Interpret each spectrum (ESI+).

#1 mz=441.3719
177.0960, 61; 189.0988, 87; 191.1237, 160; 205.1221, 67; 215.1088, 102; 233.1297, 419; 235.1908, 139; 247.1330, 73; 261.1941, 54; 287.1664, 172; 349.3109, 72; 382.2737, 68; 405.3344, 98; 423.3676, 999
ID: Tentative composition C30H49O2+. RT = 11.7 min

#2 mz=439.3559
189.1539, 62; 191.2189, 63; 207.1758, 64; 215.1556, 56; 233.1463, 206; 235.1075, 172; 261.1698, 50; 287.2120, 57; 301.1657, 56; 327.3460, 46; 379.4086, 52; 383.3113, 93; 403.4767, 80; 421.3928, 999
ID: Tentative composition C30H47O2+. This scan alone may not settle the call. Some main peaks are unassigned, so the spectrum may be mixed. RT = 11.8 min

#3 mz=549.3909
285.1479, 73 <C18H21O3+>; 291.1584, 71 <C17H23O4+>; 341.2105, 227 <C22H29O3+>; 357.2051, 999 <C22H29O4+>; 411.2523, 65 <C26H35O4+>; 413.2674, 75 <C26H37O4+>; 425.2675, 108 <C27H37O4+>; 481.3308, 64 <C31H45O4+ (loss of C5H8)>
ID: Tentative composition C36H53O4+. Likely class: Prenol lipids. RT = 11.8 min

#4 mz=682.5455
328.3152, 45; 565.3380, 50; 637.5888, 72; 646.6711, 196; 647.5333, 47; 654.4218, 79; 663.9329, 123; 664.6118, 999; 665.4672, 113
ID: Tentative composition C37H72N5O6+. Another ion of the same compound would help confirm this. Some main peaks are unassigned, so the spectrum may be mixed. RT = 11.8 min

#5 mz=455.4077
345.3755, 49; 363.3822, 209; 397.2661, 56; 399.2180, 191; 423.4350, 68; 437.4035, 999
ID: Tentative composition C28H55O4+. This scan alone may not settle the call. RT = 11.9 min

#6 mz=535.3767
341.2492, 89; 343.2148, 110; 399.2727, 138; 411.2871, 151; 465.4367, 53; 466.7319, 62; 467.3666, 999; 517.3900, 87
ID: Tentative composition C35H51O4+. This scan alone may not settle the call. RT = 11.9 min

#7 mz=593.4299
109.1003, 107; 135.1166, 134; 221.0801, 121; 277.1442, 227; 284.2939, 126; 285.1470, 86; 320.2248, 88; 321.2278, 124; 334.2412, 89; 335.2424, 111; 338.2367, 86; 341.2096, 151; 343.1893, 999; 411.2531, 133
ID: Small ions: 135.1166 C10H15+, 109.1003 C8H13+. RT = 11.9 min

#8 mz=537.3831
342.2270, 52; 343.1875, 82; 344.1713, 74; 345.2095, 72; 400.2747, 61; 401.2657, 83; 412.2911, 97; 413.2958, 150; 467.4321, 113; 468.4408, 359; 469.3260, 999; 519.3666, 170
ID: Tentative composition C35H51O4+. The selected precursor is its M+2 isotope peak. RT = 11.9 min

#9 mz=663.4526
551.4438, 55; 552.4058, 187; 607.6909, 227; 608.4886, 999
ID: Composition C42H64O4P+; not identified further. This scan alone may not settle the call. Some main peaks are unassigned, so the spectrum may be mixed. RT = 11.9 min

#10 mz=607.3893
383.1398, 181 <C22H24O4P+>; 439.2021, 999 <C26H32O4P+>; 495.2648, 818 <C30H40O4P+>; 551.3282, 233 <C34H48O4P+ (loss of C4H8)>
ID: C38H56O4P+; most likely C38H55O4P as [M+H]+. No structure assigned. Likely class: Organic phosphoric acids and derivatives. RT = 11.9 min.
Possible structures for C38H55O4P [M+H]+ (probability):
- 16% CC(C)(C)c1ccc(OP(=O)(Oc2ccc(C(C)(C)C)cc2C(C)(C)C)Oc2ccc(C(C)(C)C)cc2C(C)(C)C)cc1 (in silico)
- 4% (2-tert-butylphenyl) bis(2,4-ditert-butylphenyl) phosphate, CC(C)(C)c1ccc(OP(=O)(Oc2ccccc2C(C)(C)C)Oc2ccc(C(C)(C)C)cc2C(C)(C)C)c(C(C)(C)C)c1
- 80% other

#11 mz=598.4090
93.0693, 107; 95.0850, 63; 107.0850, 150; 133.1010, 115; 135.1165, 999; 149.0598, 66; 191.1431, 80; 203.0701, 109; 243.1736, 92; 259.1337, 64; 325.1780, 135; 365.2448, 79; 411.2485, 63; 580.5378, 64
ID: Small ions: 135.1165 C10H15+, 133.1010 C10H13+, 107.0850 C8H11+, 95.0850 C7H11+, 93.0693 C7H9+. RT = 12.0 min

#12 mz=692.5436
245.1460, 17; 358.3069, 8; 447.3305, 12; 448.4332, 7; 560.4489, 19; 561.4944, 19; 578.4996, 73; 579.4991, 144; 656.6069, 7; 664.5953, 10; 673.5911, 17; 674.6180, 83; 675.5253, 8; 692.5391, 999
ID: Reads as inorganic or metal-containing ion. RT = 12.0 min

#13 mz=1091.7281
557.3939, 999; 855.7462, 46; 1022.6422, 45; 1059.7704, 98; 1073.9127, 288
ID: Tentative composition C70H100NaO8+. Another ion of the same compound would help confirm this. RT = 12.0 min

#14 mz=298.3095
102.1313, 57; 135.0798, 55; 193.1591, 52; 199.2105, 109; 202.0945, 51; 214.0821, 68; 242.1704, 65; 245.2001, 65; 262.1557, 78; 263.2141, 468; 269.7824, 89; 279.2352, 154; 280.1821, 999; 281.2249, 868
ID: Tentative composition C19H40NO+. RT = 12.1 min

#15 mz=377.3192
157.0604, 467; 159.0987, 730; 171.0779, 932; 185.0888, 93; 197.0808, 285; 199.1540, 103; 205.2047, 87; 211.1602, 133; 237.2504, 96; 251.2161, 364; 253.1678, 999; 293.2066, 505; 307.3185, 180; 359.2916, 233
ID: Composition C28H41+; not identified further. This scan alone may not settle the call. Some main peaks are unassigned, so the spectrum may be mixed. RT = 12.2 min

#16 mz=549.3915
235.0961, 110 <C13H15O4+>; 285.1475, 78 <C18H21O3+>; 289.1424, 55 <C17H21O4+>; 291.1584, 338 <C17H23O4+>; 341.2103, 236 <C22H29O3+>; 356.1936, 60; 357.2050, 999 <C22H29O4+>; 359.2218, 51 <C22H31O4+>; 407.2549, 54; 413.2662, 78 <C26H37O4+>; 425.2671, 243 <C27H37O4+>; 465.3354, 53 <C31H45O3+ (loss of C5H8O)>; 481.3301, 181 <C31H45O4+ (loss of C5H8)>; 549.3950, 109 <precursor>
ID: Tentative composition C36H53O4+. Likely class: Prenol lipids. RT = 12.2 min

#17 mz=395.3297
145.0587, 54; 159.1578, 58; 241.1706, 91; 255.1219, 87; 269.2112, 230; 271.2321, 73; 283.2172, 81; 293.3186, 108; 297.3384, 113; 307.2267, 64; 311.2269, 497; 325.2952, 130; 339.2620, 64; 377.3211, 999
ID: Tentative composition C28H43O+. RT = 12.2 min

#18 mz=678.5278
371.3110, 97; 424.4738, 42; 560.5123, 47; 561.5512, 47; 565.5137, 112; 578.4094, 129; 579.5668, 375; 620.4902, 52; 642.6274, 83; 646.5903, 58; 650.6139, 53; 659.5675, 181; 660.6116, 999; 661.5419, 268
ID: Reads as inorganic or metal-containing ion. RT = 12.3 min

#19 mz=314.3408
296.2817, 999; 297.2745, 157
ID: Tentative composition C20H44NO+. This scan alone may not settle the call. Some main peaks are unassigned, so the spectrum may be mixed. RT = 12.3 min

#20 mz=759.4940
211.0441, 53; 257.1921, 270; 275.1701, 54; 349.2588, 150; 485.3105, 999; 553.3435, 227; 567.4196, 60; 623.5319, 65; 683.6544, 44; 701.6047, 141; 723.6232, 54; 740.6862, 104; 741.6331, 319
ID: Tentative composition C44H72O8P+. RT = 12.4 min

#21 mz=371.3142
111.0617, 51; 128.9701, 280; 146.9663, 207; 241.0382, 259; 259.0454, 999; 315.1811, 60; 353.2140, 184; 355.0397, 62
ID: Composition C22H43O4+; not identified further. This scan alone may not settle the call. Some main peaks are unassigned, so the spectrum may be mixed. RT = 12.4 min

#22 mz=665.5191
185.1645, 140 <C10H21N2O+>; 199.1803, 101 <C11H23N2O+>; 213.1594, 61 <C11H21N2O2+>; 227.1750, 60 <C12H23N2O2+>; 231.1699, 217 <C11H23N2O3+>; 322.2728, 64 <C20H36NO2+>; 340.2829, 44 <C20H38NO3+>; 384.3256, 232 <C26H42NO+>; 407.3623, 827 <C25H47N2O2+>; 435.3571, 999 <C26H47N2O3+>; 453.3687, 68 <C26H49N2O4+>; 665.5118, 177 <precursor>
ID: C37H69N4O6+; most likely C37H68N4O6 as [M+H]+. No structure assigned. RT = 12.4 min

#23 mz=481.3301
135.1166, 46 <C10H15+>; 235.0961, 174 <C13H15O4+>; 285.1478, 94 <C18H21O3+>; 291.1585, 568 <C17H23O4+>; 341.2105, 290 <C22H29O3+>; 357.2053, 999 <C22H29O4+>; 407.2576, 51 <C27H35O3+ (loss of C4H10O)>; 413.2678, 252 <C26H37O4+ (loss of C5H8)>; 425.2676, 339 <C27H37O4+ (loss of C4H8)>; 463.3578, 79; 481.3300, 699 <precursor>
ID: Tentative composition C31H45O4+. RT = 12.4 min

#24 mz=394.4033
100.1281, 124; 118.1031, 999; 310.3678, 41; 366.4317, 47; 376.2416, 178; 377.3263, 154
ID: Tentative composition C26H52NO+. This scan alone may not settle the call. Some main peaks are unassigned, so the spectrum may be mixed. RT = 12.5 min

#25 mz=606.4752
124.0060, 158 <C2H6NO3S+>; 334.2406, 999 <C17H36NO3S+>; 352.2509, 754 <C17H38NO4S+>; 570.4545, 196 <C33H64NO4S+ (loss of 2 H2O)>; 588.4647, 150 <C33H66NO5S+ (loss of H2O)>
ID: C33H68NO6S+; most likely C33H67NO6S as [M+H]+. No structure assigned. Likely class: Fatty Acyls. RT = 12.5 min.
Possible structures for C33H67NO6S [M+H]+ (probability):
- 7% CC(C)CCCCCCCCCCCC(O)C(=O)NC(CS(=O)(=O)O)C(O)CCCCCCCCCCCC(C)C (in silico)
- 4% CCCCCCCCCCCCCCC(O)C(=O)NC(CS(=O)(=O)O)C(O)CCCCCCCCCCCCCC
- 89% other

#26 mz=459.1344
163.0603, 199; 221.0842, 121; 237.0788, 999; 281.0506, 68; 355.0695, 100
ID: Candidate ion formulas, none certain: C17H31O10S2+ (93% of fragment height). RT = 12.5 min

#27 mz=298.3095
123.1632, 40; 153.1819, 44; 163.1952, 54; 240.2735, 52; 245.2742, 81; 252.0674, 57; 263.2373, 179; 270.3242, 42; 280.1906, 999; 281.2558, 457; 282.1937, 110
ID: Tentative composition C19H40NO+. Some main peaks are unassigned, so the spectrum may be mixed. RT = 12.6 min

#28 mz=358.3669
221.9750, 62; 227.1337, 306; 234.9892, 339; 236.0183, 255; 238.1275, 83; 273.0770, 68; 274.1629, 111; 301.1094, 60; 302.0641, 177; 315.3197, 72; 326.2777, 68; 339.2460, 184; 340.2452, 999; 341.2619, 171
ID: Tentative composition C22H48NO2+. RT = 12.6 min

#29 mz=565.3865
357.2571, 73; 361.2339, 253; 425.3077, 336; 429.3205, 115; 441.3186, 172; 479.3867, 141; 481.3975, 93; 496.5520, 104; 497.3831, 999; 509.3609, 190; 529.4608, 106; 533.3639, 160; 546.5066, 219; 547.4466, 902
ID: Tentative composition C36H53O5+. This scan alone may not settle the call. Some main peaks are unassigned, so the spectrum may be mixed. RT = 12.6 min

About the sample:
Source given for the study: soil microbial community
Acquired on: LTQ Orbitrap Velos Pro
Preparation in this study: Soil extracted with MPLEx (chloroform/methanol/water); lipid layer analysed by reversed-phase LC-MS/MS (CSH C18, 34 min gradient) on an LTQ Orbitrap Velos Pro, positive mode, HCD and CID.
Time: 180 min after wet-up
Method: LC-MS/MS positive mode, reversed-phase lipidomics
Material: arid grassland soil
Treatment: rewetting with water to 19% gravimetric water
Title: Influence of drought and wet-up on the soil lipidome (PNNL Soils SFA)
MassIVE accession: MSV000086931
